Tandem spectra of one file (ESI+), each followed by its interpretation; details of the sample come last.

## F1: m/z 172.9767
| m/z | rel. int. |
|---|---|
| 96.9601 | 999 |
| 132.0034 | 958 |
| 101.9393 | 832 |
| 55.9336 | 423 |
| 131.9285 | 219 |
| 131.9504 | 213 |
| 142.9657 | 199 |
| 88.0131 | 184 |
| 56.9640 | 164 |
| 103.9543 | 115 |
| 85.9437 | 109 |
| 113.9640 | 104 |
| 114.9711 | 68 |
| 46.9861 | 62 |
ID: Likely inorganic or metal-containing ion. (p = 0.80). RT 53 s.

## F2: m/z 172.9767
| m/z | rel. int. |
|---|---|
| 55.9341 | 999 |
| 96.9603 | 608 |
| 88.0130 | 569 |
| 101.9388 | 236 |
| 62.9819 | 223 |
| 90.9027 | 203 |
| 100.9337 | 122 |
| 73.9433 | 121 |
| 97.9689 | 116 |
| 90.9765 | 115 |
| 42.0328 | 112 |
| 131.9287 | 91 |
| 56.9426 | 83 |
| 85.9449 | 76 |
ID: Likely inorganic or metal-containing ion. (p = 0.80). RT 53 s.

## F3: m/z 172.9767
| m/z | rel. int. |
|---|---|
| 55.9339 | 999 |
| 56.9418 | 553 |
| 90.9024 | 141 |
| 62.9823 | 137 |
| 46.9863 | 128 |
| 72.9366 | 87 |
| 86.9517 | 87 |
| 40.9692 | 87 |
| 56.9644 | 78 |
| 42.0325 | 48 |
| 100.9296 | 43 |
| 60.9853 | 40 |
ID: Likely inorganic or metal-containing ion. (p = 0.80). RT 54 s.

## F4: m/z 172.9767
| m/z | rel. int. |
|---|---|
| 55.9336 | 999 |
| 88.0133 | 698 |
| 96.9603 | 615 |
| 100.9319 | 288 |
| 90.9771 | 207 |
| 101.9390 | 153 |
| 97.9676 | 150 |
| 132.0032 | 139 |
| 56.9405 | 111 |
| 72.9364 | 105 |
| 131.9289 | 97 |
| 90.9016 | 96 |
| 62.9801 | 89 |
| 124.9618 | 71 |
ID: Likely inorganic or metal-containing ion. (p = 0.80). RT 55 s.

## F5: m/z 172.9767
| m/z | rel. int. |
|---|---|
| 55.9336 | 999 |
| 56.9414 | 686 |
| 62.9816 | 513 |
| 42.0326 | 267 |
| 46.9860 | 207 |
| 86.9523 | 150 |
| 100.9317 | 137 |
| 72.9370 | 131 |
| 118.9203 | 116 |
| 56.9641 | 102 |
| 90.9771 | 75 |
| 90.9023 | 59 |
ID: Likely inorganic or metal-containing ion. (p = 0.80). RT 55 s.

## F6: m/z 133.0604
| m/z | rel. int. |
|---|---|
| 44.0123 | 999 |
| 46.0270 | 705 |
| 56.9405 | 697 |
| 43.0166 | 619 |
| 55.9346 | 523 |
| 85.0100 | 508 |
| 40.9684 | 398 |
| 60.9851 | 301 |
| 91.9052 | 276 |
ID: C4H9N2O3+; most likely C4H8N2O3 as [M+H]+. No structure assigned. Much of the strong signal is not assigned to this ion. RT 56 s.

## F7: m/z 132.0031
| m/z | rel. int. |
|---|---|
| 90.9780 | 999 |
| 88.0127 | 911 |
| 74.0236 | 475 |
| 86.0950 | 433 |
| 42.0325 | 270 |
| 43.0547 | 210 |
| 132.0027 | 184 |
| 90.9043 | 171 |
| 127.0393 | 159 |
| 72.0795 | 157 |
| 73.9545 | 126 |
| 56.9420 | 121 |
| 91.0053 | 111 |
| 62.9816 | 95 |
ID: Probably not a sample metabolite as such: salt cluster ion, C3H4NO2Na2+. A better scan would help confirm this. (p = 0.95). RT 56 s.

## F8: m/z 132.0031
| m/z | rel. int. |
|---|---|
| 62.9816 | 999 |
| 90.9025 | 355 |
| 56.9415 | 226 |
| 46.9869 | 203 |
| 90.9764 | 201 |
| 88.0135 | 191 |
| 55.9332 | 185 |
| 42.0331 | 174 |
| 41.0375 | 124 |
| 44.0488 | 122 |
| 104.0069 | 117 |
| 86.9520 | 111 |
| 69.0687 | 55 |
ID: Likely inorganic or metal-containing ion. (p = 0.80). RT 56 s.

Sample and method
Source: Thapsia garganica
Preparation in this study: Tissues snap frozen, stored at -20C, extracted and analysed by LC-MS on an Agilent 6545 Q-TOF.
Dataset: Thapsia Chemical Defense
Accession: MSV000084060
